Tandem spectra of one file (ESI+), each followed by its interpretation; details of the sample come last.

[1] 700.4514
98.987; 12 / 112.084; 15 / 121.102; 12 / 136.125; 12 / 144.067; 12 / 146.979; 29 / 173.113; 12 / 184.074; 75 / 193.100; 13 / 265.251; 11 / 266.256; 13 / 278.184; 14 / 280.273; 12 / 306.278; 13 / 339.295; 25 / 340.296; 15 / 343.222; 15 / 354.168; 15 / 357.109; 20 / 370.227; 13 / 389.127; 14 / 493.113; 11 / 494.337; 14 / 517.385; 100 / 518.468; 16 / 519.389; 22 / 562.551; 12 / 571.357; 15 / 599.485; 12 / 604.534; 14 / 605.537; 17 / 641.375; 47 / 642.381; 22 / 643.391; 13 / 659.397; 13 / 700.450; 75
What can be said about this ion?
Ion formula probably C35H68NNaO9P+. Another ion of the same compound would help confirm this. Confidence 0.70. Eluted at 513 s.
Peak assignments: 700.450 C35H68NNaO9P+ precursor | 643.391 C32H61NaO9P+ | 641.375 C32H59NaO9P+ | 518.468 C30H65NO3P+ | 494.337 C26H50NNaO4P+ | 306.278 C20H36NO+ | 193.100 C15H13+ | 121.102 C9H13+

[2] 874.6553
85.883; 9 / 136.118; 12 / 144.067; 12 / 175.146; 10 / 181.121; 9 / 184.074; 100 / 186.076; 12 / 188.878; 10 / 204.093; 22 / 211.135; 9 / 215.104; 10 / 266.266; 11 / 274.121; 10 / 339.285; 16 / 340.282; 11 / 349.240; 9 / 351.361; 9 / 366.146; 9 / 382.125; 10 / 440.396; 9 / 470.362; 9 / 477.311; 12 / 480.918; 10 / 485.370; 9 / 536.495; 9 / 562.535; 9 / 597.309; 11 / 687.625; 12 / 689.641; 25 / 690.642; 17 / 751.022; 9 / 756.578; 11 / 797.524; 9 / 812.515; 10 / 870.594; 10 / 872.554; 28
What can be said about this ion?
Likely the lipid PS 42:1 (C48H92NO10P, [M+H]+). Confidence 0.74. Eluted at 528 s.
Peak assignments: 689.641 C45H85O4+ | 687.625 C45H83O4+ | 562.535 C33H73NO3P+ | 351.361 C24H47O+ | 340.282 C20H38NO3+ | 339.285 C21H39O3+ | 181.121 C11H17O2+ | 175.146 C13H19+

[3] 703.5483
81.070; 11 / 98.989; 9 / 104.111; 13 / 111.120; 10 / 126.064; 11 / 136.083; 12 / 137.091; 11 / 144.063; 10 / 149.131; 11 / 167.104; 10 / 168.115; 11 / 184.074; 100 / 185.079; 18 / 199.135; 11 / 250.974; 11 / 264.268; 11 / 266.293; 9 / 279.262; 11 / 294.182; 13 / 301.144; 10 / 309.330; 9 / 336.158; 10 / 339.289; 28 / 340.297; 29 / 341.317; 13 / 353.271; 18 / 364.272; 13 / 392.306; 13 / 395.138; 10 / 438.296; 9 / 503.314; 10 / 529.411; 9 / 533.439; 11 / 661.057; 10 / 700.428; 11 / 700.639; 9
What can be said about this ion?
Ion formula probably C39H77NO7P+. Eluted at 491 s.

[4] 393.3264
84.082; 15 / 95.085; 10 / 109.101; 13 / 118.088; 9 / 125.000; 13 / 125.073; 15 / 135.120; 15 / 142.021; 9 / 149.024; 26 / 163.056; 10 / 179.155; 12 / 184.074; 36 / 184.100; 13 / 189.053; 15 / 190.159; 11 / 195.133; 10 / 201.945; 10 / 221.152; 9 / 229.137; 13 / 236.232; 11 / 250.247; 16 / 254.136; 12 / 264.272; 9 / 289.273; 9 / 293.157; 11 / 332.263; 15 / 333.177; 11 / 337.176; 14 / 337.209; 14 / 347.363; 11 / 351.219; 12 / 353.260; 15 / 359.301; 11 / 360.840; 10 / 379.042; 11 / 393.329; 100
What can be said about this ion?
Low-mass fragments fit 109.101 C8H13+, 95.085 C7H11+, 84.082 C5H10N+. Possible markers: 84.082 (lysine or pipecolate immonium). Eluted at 496 s.

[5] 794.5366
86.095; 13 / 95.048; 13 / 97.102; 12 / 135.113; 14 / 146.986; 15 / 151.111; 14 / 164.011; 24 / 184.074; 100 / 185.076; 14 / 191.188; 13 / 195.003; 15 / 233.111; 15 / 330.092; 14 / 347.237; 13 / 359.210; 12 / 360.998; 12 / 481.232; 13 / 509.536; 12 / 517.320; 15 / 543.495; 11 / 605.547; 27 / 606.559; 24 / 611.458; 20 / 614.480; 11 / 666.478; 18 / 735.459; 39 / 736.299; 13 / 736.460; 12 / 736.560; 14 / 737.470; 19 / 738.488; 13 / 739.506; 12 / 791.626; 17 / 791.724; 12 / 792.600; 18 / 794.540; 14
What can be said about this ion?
Losses from the precursor: C3H9N to 735.459. Low-mass fragments fit 97.102 C7H13+, 86.095 C5H12N+. Eluted at 631 s.

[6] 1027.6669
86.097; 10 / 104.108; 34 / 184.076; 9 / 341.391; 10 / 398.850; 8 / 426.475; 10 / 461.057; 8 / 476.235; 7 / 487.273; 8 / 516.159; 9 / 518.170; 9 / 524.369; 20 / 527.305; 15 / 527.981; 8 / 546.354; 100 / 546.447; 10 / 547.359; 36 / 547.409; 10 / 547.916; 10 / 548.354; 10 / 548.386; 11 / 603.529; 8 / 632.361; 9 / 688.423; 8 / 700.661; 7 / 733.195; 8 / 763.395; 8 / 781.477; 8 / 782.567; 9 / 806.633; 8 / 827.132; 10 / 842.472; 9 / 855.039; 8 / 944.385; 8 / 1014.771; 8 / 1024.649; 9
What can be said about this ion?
Low-mass fragments fit 104.108 C5H14NO+, 86.097 C5H12N+. Possible markers: 104.108 (choline). Eluted at 447 s.

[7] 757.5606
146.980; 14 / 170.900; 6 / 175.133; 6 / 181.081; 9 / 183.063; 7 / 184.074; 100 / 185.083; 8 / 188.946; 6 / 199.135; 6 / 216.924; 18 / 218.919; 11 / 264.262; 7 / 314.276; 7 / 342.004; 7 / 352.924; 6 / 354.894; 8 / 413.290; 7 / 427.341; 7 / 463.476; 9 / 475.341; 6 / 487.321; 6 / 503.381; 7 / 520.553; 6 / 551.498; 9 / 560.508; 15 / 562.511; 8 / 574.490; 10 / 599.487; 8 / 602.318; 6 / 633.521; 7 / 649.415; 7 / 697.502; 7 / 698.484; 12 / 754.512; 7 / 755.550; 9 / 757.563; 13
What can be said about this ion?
Tentatively the lipid PC 34:3 (C42H78NO8P, [M+H]+). The selected precursor is its M+1 isotope peak. Confidence 0.61. Eluted at 761 s.

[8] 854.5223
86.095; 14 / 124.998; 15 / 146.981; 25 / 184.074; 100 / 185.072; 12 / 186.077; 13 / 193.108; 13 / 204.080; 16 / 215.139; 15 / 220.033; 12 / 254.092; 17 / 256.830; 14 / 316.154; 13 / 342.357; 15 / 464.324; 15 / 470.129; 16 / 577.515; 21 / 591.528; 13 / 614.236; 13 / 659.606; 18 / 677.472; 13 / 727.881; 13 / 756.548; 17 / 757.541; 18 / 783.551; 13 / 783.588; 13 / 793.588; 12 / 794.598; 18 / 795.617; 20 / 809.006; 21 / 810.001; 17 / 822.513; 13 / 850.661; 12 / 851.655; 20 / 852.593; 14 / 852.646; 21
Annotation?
Losses from the precursor: H3PO4 to 756.548. Low-mass fragments fit 86.095 C5H12N+. Eluted at 485 s.

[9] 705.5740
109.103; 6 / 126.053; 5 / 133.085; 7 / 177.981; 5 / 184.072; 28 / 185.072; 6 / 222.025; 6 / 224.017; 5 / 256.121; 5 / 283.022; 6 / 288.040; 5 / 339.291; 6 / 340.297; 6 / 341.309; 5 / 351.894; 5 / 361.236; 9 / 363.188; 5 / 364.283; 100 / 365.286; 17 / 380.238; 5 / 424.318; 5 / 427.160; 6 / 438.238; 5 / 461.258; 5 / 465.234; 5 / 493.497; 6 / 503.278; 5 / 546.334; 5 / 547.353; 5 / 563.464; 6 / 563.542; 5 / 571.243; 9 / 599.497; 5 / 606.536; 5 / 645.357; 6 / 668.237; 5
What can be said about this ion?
Ion formula probably C40H78N2NaO6+. This scan alone may not settle the call. Confidence 0.76. Eluted at 443 s.
Peak assignments: 606.536 C36H73NNaO4+ | 493.497 C33H65O2+

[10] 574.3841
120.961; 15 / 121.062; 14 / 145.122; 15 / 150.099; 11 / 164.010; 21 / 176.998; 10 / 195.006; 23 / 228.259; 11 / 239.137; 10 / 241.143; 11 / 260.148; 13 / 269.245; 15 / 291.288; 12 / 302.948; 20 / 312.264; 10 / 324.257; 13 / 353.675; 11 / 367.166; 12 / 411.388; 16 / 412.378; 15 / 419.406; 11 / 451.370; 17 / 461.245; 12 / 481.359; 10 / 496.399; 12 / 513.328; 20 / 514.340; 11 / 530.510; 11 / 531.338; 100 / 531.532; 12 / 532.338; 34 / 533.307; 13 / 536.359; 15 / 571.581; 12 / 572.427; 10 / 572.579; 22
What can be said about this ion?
Ion formula probably C28H58NNaO7P+. Confidence 0.57. Eluted at 561 s.
Peak assignments: 532.338 C25H52NNaO7P+ | 531.338 C26H53NaO7P+ | 513.328 C26H51NaO6P+ | 451.370 C26H52NaO4+ | 412.378 C25H50NO3+ | 269.245 C17H33O2+ | 241.143 C13H21O4+ | 145.122 C8H17O2+ | 121.062 C6H10NaO+

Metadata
Source given for the study: Homo sapiens
Mass spectrometer: maXis
Study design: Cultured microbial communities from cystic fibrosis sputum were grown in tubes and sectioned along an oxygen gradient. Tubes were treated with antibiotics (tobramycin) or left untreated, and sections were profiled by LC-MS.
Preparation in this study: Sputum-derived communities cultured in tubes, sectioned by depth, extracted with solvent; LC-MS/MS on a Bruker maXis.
Material: sputum culture section
Study: 3D WinCF Tubes
Repository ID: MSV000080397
